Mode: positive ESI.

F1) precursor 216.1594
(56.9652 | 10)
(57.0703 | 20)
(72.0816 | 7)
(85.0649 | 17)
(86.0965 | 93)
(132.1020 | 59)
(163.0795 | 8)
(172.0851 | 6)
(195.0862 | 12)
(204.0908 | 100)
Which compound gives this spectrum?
C11H22NO3+; most likely C11H21NO3 as [M+H]+. No structure assigned. Likely class: Carboxylic acids and derivatives. (p = 0.99). Observed at 3.4 min.
Annotated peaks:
132.1020 C6H14NO2+ loss of C5H8O
86.0965 C5H12N+
85.0649 C5H9O+
72.0816 C4H10N+
57.0703 C4H9+

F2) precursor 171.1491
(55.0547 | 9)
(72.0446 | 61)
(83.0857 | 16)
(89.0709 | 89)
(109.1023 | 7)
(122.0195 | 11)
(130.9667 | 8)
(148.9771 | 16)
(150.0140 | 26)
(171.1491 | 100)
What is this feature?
[M+H]+ of C9H18N2O; best candidate, uncertain: 3-Cyclohexyl-1,1-dimethylurea, CN(C)C(=O)NC1CCCCC1. (p = 0.62). Observed at 3.4 min.
Annotated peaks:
171.1491 C9H19N2O+ (precursor)
109.1023 C8H13+ loss of CH6N2O
89.0709 C3H9N2O+ loss of C6H10
83.0857 C6H11+ loss of C3H8N2O
72.0446 C3H6NO+ loss of C6H13N
55.0547 C4H7+
Chance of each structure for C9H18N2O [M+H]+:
0.62 3-Cyclohexyl-1,1-dimethylurea, CN(C)C(=O)NC1CCCCC1
0.38 not listed

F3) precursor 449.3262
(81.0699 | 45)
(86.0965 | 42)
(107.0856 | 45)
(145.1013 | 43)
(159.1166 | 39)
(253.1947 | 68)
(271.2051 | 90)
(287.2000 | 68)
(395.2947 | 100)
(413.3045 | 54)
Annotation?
Losses from the precursor: 2 H2O to 413.3045, 3 H2O to 395.2947. By mass alone: 159.1166 C12H15+, 145.1013 C11H13+, 107.0856 C8H11+, 86.0965 C5H12N+, 81.0699 C6H9+. Observed at 3.4 min.

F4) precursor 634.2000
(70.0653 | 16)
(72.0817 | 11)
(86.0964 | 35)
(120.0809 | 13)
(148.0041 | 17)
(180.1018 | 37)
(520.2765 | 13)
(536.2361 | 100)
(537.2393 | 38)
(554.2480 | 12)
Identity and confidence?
By mass alone: 120.0809 C8H10N+, 86.0964 C5H12N+, 72.0817 C4H10N+, 70.0653 C4H8N+. Observed at 3.5 min.

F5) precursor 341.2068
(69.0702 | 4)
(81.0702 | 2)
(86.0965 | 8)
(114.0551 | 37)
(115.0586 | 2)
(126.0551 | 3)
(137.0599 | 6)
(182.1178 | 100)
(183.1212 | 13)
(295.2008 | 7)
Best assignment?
C17H29N2O5+; most likely C17H28N2O5 as [M+H]+. No structure assigned. Likely class: Carboxylic acids and derivatives. A better scan would help confirm this. (p = 0.84). Observed at 3.5 min.
Annotated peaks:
295.2008 C16H27N2O3+ loss of CH2O2
182.1178 C10H16NO2+
137.0599 C8H9O2+
114.0551 C5H8NO2+
86.0965 C5H12N+
69.0702 C5H9+

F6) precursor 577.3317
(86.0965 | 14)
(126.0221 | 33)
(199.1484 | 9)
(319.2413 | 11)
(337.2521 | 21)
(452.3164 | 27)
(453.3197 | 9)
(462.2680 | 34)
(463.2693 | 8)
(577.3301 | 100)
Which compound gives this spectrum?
Tentative composition C31H49N2O6S+. Likely class: Steroids and steroid derivatives. (p = 0.76). Observed at 3.5 min.
Annotated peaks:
577.3301 C31H49N2O6S+ (precursor)
462.2680 C26H40NO4S+
199.1484 C15H19+
126.0221 C2H8NO3S+
86.0965 C5H12N+

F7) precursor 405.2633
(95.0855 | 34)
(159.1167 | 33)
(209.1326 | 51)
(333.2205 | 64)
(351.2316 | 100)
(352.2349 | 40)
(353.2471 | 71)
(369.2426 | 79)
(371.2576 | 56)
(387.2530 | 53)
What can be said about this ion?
Losses from the precursor: H2O to 387.2530, 2 H2O to 369.2426, 3 H2O to 351.2316. By mass alone: 159.1167 C12H15+, 95.0855 C7H11+. Observed at 3.5 min.

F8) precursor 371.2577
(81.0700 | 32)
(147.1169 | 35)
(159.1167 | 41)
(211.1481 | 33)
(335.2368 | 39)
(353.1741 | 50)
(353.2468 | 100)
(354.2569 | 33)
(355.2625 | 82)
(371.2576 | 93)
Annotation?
Losses from the precursor: H2O to 353.2468, 2 H2O to 335.2368. By mass alone: 159.1167 C12H15+, 147.1169 C11H15+, 81.0700 C6H9+. Observed at 3.5 min.

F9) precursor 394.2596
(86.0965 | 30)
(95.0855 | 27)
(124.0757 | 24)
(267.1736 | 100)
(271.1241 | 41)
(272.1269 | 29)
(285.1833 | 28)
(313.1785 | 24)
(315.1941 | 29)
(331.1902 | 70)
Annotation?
The ion is C22H36NO5+. A better scan would help confirm this. (p = 0.96). Observed at 3.5 min.
Annotated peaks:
331.1902 C20H27O4+ loss of C2H9NO
315.1941 C20H27O3+ loss of C2H9NO2
313.1785 C20H25O3+ loss of C2H11NO2
285.1833 C19H25O2+
267.1736 C19H23O+
95.0855 C7H11+

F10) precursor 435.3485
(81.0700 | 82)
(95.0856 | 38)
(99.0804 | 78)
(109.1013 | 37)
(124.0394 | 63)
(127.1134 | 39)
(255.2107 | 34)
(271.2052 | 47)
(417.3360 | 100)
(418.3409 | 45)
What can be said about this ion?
By mass alone: 109.1013 C8H13+, 95.0856 C7H11+, 81.0700 C6H9+. Observed at 3.5 min.

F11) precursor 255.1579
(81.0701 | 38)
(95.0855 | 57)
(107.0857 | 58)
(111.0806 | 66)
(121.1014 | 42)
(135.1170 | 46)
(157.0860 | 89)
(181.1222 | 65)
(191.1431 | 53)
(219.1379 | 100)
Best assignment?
C14H23O4+; most likely C14H22O4 as [M+H]+. No structure assigned. (p = 0.84). Observed at 3.5 min.
Annotated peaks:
219.1379 C14H19O2+ loss of 2 H2O
191.1431 C13H19O+ loss of CH2O2 + H2O
181.1222 C11H17O2+ loss of C3H6O2
157.0860 C8H13O3+ loss of C6H10O
135.1170 C10H15+
121.1014 C9H13+
111.0806 C7H11O+
107.0857 C8H11+
95.0855 C7H11+
81.0701 C6H9+

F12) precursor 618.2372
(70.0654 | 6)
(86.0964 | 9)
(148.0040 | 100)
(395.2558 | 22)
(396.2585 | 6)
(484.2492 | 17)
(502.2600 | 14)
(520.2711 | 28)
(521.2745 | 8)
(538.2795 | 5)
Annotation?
Tentatively 3-Sulfocholyltaurine, CC(CCC(=O)NCCS(=O)(=O)O)C1CCC2C3C(O)CC4CC(OS(=O)(=O)O)CCC4(C)C3CC(O)C12C or a related isomer (C26H45NO10S2, [M+Na]+). Likely class: Steroids and steroid derivatives. (p = 0.52). Observed at 3.5 min.
Annotated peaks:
538.2795 C26H45NNaO7S+ loss of SO3
520.2711 C26H43NNaO6S+ loss of H2O4S
86.0964 C5H12N+
70.0654 C4H8N+
Chance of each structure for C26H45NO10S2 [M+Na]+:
0.14 3-Sulfocholyltaurine, CC(CCC(=O)NCCS(=O)(=O)O)C1CCC2C3C(O)CC4CC(OS(=O)(=O)O)CCC4(C)C3CC(O)C12C
0.09 CC(CCC(=O)NCCS(=O)(=O)O)C1CCC2C3C(OS(=O)(=O)O)CC4CC(O)CCC4(C)C3CC(O)C12C
0.07 CC(CCC(=O)NCCS(=O)(=O)O)C1CCC2C3C(OS(=O)(=O)O)C(O)C4CC(O)CCC4(C)C3CCC12C
0.70 not listed

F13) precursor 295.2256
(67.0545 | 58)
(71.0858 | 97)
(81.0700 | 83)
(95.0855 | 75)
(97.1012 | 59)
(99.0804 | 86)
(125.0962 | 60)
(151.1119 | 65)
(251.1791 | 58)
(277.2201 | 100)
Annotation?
The ion is C18H31O3+. Likely class: Fatty Acyls. (p = 1.00). Observed at 3.5 min.
Annotated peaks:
151.1119 C10H15O+
125.0962 C8H13O+
99.0804 C6H11O+
97.1012 C7H13+
95.0855 C7H11+
81.0700 C6H9+
71.0858 C5H11+
67.0545 C5H7+

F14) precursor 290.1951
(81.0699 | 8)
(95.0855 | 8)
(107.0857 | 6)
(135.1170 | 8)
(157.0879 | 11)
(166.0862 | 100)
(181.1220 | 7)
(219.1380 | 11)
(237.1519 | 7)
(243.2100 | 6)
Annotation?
C14H28NO5+; most likely C14H24O5 as [M+NH4]+. No structure assigned. Some main peaks are unassigned, so the spectrum may be mixed. Observed at 3.5 min.

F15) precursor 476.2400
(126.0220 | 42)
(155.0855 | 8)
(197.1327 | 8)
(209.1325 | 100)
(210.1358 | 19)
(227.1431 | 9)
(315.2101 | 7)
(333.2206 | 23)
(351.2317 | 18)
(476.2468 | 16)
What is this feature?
By mass alone: 155.0855 C12H11+. Observed at 3.6 min.

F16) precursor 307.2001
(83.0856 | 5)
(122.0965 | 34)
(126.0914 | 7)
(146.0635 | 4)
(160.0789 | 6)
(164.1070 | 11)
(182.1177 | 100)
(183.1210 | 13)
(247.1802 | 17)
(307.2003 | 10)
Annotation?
Tentative composition C17H27N2O3+. (p = 0.51). Observed at 3.6 min.
Annotated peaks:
307.2003 C17H27N2O3+ (precursor)
247.1802 C15H23N2O+ loss of C2H4O2
182.1177 C10H16NO2+
164.1070 C10H14NO+
126.0914 C7H12NO+
122.0965 C8H12N+
83.0856 C6H11+

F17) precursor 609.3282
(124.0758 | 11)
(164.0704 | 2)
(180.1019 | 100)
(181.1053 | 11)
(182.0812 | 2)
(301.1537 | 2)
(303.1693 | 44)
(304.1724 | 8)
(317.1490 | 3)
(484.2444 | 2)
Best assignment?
Tentative composition C33H45N4O7+. Likely class: Tetrapyrroles and derivatives. (p = 0.87). Observed at 3.6 min.
Annotated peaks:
303.1693 C17H23N2O3+
180.1019 C10H14NO2+
124.0758 C7H10NO+

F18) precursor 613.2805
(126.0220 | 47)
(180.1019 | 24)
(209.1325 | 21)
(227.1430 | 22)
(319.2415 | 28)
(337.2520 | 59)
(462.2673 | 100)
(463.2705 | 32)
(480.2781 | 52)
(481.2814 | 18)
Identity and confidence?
Tentatively 3-Sulfocholyltaurine, CC(CCC(=O)NCCS(=O)(=O)O)C1CCC2C3C(O)CC4CC(OS(=O)(=O)O)CCC4(C)C3CC(O)C12C or a related isomer (C26H45NO10S2, [M+NH4]+). Likely class: Steroids and steroid derivatives. (p = 0.52). Observed at 3.6 min.
Annotated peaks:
462.2673 C22H40NO9+
227.1430 C16H19O+
180.1019 C10H14NO2+
126.0220 C2H8NO3S+
Chance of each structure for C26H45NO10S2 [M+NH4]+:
0.28 3-Sulfocholyltaurine, CC(CCC(=O)NCCS(=O)(=O)O)C1CCC2C3C(O)CC4CC(OS(=O)(=O)O)CCC4(C)C3CC(O)C12C
0.14 CC(CCC(=O)NCCS(=O)(=O)O)C1CCC2C3C(OS(=O)(=O)O)CC4CC(O)CCC4(C)C3CC(O)C12C
0.03 CC(CCC(=O)NCCS(=O)(=O)O)C1CCC2C3C(O)CC4CC(O)CCC4(C)C3CC(OS(=O)(=O)O)C12C (in silico)
0.55 not listed

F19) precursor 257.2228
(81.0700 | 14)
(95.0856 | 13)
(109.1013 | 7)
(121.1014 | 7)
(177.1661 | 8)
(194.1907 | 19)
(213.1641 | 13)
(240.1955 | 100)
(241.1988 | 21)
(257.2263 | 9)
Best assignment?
C14H29N2O2+; most likely C14H28N2O2 as [M+H]+. No structure assigned. Likely class: Fatty Acyls. (p = 0.76). Observed at 3.6 min.
Annotated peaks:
240.1955 C14H26NO2+ loss of NH3
194.1907 C13H24N+ loss of CH5NO2
121.1014 C9H13+
109.1013 C8H13+
95.0856 C7H11+
81.0700 C6H9+
Chance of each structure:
0.44 tetradecanediamide, NC(=O)CCCCCCCCCCCCC(N)=O as [M+H]+
0.07 13-cyanotridecanoic acid, N#CCCCCCCCCCCCCC(=O)O as [M+NH4]+
0.49 not listed

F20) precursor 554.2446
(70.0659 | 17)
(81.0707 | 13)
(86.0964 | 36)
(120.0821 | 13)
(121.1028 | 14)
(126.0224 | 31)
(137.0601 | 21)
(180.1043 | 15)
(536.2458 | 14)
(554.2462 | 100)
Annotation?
By mass alone: 86.0964 C5H12N+, 81.0707 C6H9+, 70.0659 C4H8N+. Observed at 3.6 min.

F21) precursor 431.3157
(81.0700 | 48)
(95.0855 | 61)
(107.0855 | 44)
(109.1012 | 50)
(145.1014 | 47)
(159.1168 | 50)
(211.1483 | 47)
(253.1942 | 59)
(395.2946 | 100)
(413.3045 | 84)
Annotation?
Losses from the precursor: H2O to 413.3045, 2 H2O to 395.2946. By mass alone: 159.1168 C12H15+, 145.1014 C11H13+, 109.1012 C8H13+, 107.0855 C8H11+, 95.0855 C7H11+, 81.0700 C6H9+. Observed at 3.6 min.

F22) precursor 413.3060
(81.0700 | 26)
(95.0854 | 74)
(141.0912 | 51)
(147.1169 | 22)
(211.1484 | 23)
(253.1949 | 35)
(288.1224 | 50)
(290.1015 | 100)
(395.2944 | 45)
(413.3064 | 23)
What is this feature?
The ion is C27H41O3+. Likely class: Steroids and steroid derivatives. (p = 1.00). Observed at 3.6 min.
Annotated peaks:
413.3064 C27H41O3+ (precursor)
395.2944 C27H39O2+ loss of H2O
253.1949 C19H25+
211.1484 C16H19+
147.1169 C11H15+
141.0912 C8H13O2+
95.0854 C7H11+
81.0700 C6H9+

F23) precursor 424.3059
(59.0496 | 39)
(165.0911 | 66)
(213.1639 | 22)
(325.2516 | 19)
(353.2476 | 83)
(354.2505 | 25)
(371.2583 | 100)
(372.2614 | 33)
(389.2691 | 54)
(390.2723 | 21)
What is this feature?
[M+NH4]+ of C24H38O5; probably 3-alpha-7-beta-12-keto, CC(CCC(=O)O)C1CCC2C3C(O)CC4CC(O)CCC4(C)C3CC(=O)C12C or a near isomer. Likely class: Steroids and steroid derivatives. (p = 0.79). Observed at 3.6 min.
Annotated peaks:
389.2691 C24H37O4+ loss of H2O + NH3
371.2583 C24H35O3+ loss of 2 H2O + NH3
353.2476 C24H33O2+ loss of H9NO3
325.2516 C23H33O+ loss of CH9NO4
213.1639 C16H21+
165.0911 C10H13O2+
59.0496 C3H7O+
Chance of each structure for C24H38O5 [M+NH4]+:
0.40 3-alpha-7-beta-12-keto, CC(CCC(=O)O)C1CCC2C3C(O)CC4CC(O)CCC4(C)C3CC(=O)C12C
0.10 3alpha,12beta-Dihydroxy-11-oxo-5beta-cholan-24-oic Acid, CC(CCC(=O)O)C1CCC2C3CCC4CC(O)CCC4(C)C3C(=O)C(O)C12C
0.04 CC(CCC(=O)O)C1CCC2C3OC(=O)CC4CC(O)CCC4(C)C3CCC12C
0.46 not listed

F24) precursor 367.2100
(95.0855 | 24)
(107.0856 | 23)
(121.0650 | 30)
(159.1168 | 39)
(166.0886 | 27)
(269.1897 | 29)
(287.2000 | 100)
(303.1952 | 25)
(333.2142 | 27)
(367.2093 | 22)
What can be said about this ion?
C20H31O6+; most likely C20H30O6 as [M+H]+. No structure assigned. (p = 0.78). Observed at 3.7 min.
Annotated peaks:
367.2093 C20H31O6+ (precursor)
303.1952 C19H27O3+ loss of CH2O2 + H2O
287.2000 C19H27O2+ loss of CH4O4
269.1897 C19H25O+ loss of CH6O5
159.1168 C12H15+
121.0650 C8H9O+
107.0856 C8H11+
95.0855 C7H11+

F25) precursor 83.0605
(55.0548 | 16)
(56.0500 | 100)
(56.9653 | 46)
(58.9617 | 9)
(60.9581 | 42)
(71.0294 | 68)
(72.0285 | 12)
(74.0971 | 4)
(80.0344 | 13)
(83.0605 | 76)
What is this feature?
The ion is C4H7N2+. A better scan would help confirm this. Observed at 3.7 min.

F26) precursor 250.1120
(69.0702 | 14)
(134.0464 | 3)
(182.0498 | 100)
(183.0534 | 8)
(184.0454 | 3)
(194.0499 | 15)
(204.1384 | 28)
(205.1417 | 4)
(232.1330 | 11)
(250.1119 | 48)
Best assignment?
[M+H]+ of C11H15N5S; best candidate, uncertain: N-(3-methylbut-2-enyl)-2-methylsulfanyl-7H-purin-6-amine, CSc1nc(NCC=C(C)C)c2[nH]cnc2n1. Likely class: Imidazopyrimidines. (p = 0.69). Observed at 3.7 min.
Annotated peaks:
250.1119 C11H16N5S+ (precursor)
204.1384 C11H16N4+•
194.0499 C7H8N5S+ loss of C4H8
182.0498 C6H8N5S+ loss of C5H8
69.0702 C5H9+
Chance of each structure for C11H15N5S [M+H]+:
0.69 N-(3-methylbut-2-enyl)-2-methylsulfanyl-7H-purin-6-amine, CSc1nc(NCC=C(C)C)c2[nH]cnc2n1
0.31 not listed

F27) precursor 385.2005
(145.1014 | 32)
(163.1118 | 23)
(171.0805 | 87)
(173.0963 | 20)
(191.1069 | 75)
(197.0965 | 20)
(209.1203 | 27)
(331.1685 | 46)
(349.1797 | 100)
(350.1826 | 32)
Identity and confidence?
Tentative composition C23H29O5+. (p = 0.90). Observed at 3.7 min.
Annotated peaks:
349.1797 C23H25O3+ loss of 2 H2O
331.1685 C23H23O2+ loss of 3 H2O
197.0965 C14H13O+
191.1069 C12H15O2+
173.0963 C12H13O+
171.0805 C12H11O+
163.1118 C11H15O+
145.1014 C11H13+

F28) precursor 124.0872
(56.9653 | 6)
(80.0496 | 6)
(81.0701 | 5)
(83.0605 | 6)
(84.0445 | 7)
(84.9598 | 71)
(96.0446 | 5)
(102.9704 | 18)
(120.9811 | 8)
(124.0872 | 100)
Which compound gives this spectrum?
Tentative composition C6H10N3+. Observed at 3.7 min.

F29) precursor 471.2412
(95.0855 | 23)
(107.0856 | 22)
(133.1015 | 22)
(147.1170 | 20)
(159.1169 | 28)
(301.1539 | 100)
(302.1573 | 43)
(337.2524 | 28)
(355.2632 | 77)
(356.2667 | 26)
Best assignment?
Tentative composition C24H39O7S+. Likely class: Steroids and steroid derivatives. (p = 0.74). Observed at 3.7 min.
Annotated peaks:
159.1169 C12H15+
147.1170 C11H15+
133.1015 C10H13+
107.0856 C8H11+
95.0855 C7H11+

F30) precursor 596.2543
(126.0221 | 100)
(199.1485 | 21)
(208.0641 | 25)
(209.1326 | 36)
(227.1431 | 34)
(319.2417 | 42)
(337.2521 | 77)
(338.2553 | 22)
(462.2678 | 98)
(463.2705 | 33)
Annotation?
Tentatively 3-Sulfocholyltaurine, CC(CCC(=O)NCCS(=O)(=O)O)C1CCC2C3C(O)CC4CC(OS(=O)(=O)O)CCC4(C)C3CC(O)C12C or a related isomer (C26H45NO10S2, [M+H]+). Likely class: Steroids and steroid derivatives. (p = 0.52). Observed at 3.7 min.
Annotated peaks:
337.2521 C24H33O+
319.2417 C24H31+
227.1431 C16H19O+
209.1326 C16H17+
208.0641 C7H14NO4S+
199.1485 C15H19+
126.0221 C2H8NO3S+
Chance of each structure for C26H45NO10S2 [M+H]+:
0.40 3-Sulfocholyltaurine, CC(CCC(=O)NCCS(=O)(=O)O)C1CCC2C3C(O)CC4CC(OS(=O)(=O)O)CCC4(C)C3CC(O)C12C
0.13 CC(CCC(=O)NCCS(=O)(=O)O)C1CCC2C3C(OS(=O)(=O)O)CC4CC(O)CCC4(C)C3CC(O)C12C
0.06 CC(CCC(=O)NCCS(=O)(=O)O)C1CCC2C3C(OS(=O)(=O)O)C(O)C4CC(O)CCC4(C)C3CCC12C
0.41 not listed

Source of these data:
Species: Mus musculus
Acquired on: Q Exactive
Treatment: intermittent hypoxia and hypercapnia
Time: age 14 weeks
Material: feces
Health: obstructive sleep apnea model
Genotype: Ldlr knockout
Method: RPLC positive mode Q Exactive
Medium: high-fat diet
Study: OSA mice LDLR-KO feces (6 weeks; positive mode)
